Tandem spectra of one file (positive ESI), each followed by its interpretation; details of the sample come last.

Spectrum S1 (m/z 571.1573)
114.975	45
119.842	39
123.080	42	C8H11O+
424.437	53
470.097	76	C27H18O8+•
471.106	157	C27H19O8+
472.114	330	C27H20O8+•
498.096	319	C28H18O9+•
499.102	95
513.116	72	C29H21O9+ loss of C3H6O
514.124	288	C29H22O9+•
522.126	54
556.134	482	C31H24O10+•
571.158	999	C32H27O10+ precursor
ID: C32H27O10+; most likely C32H26O10 as [M+H]+. No structure assigned. This scan alone may not settle the call. Confidence 0.82. Retention 9.5 min.
Ranked candidates for C32H26O10 [M+H]+: Aurasperone A, COc1cc(OC)c2c(O)c3c(=O)cc(C)oc3c(-c3c(OC)cc4cc5oc(C)cc(=O)c5c(O)c4c3OC)c2c1 (8%) | Fonsecinone a, COc1cc(OC)c2c(O)c3c(=O)cc(C)oc3c(-c3c(OC)cc4cc(O)c5c(=O)cc(C)oc5c4c3OC)c2c1 (5%) | Rubasperone C, COc1cc(OC)c2c(c1)c(-c1c(OC)cc(OC)c3c(O)c4c(=O)cc(C)oc4cc13)c(O)c1c(=O)cc(C)oc12 (3%) | asperpyrone C, COc1cc(OC)c2c(c1)c(-c1c(OC)cc3cc4oc(C)cc(=O)c4c(O)c3c1OC)c(O)c1c(=O)cc(C)oc12 (3%) | something else (81%)

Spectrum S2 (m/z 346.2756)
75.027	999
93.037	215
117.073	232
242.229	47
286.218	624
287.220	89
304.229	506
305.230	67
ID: Precursor loses C3H6 to 304.229. Formula candidates: C19H40NO2S+ (79% of fragment height). Retention 9.5 min.

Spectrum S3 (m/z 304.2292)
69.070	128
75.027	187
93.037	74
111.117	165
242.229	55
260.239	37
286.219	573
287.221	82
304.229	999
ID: Precursor loses H2O to 286.219. Formula candidates: C16H34NO2S+ (76% of fragment height). The first would be C16H33NO2S as [M+H]+. Assuming C16H34NO2S+: fragment formulas: 286.219 C16H32NOS+, 111.117 C8H15+, 93.037 C3H9OS+, 75.027 C3H7S+, 69.070 C5H9+. Retention 9.4 min.

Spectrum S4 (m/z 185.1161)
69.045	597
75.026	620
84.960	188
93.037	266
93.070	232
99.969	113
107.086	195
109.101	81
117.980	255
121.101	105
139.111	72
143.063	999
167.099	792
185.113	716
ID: Precursor loses CH2O2 + H2O to 121.101. Small ions: 121.101 C9H13+, 109.101 C8H13+, 107.086 C8H11+, 93.070 C7H9+. Retention 9.5 min.

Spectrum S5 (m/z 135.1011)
73.065	999	C4H9O+ (*CCOCC)
89.060	197	C4H9O2+ loss of C2H6O
ID: [M+H]+ of C6H14O3, probably 2-(2-Ethoxyethoxy)ethanol, CCOCCOCCO. Confidence 0.80. Retention 9.4 min.
Ranked candidates for C6H14O3 [M+H]+: 2-(2-Ethoxyethoxy)ethanol, CCOCCOCCO (80%) | something else (20%)

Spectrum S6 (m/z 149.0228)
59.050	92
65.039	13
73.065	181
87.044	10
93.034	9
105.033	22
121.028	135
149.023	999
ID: Composition C8H5O3+; not identified further. This scan alone may not settle the call. Retention 9.5 min.

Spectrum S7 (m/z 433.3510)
57.071	375	C4H9+
67.055	559	C5H7+
81.070	755	C6H9+
93.070	354	C7H9+
95.086	735	C7H11+
107.085	410	C8H11+
109.101	400	C8H13+
121.101	693	C9H13+
135.117	538	C10H15+
149.132	487	C11H17+
163.147	259	C12H19+
361.308	999	C24H41O2+ loss of H8O4
362.311	263
379.318	405
ID: C24H49O6+; most likely C24H48O6 as [M+H]+. No structure assigned. Confidence 0.76. Retention 9.4 min.
Ranked candidates for C24H48O6 [M+H]+: CCCCCCCC(O)C(O)CCC(O)C(O)CCCCCCCCCCC(=O)O (in silico) (6%) | Tetrasclerol F, CCCCCCCCCC(O)C(O)CCC(O)C(O)CCCCCCCCC(=O)O (4%) | something else (90%)

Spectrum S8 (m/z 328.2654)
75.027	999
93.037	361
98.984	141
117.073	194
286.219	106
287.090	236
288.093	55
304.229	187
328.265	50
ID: Precursor loses C3H6 to 286.219. Formula candidates: C19H38NOS+ (54% of fragment height). Retention 9.4 min.

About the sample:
Organisms in the study include: Bacteria, Fungi
Instrument: Q Exactive Plus
Material: building material coupon swab
Setting: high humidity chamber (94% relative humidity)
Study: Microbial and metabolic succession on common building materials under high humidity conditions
Keywords: metabolomics, built environment
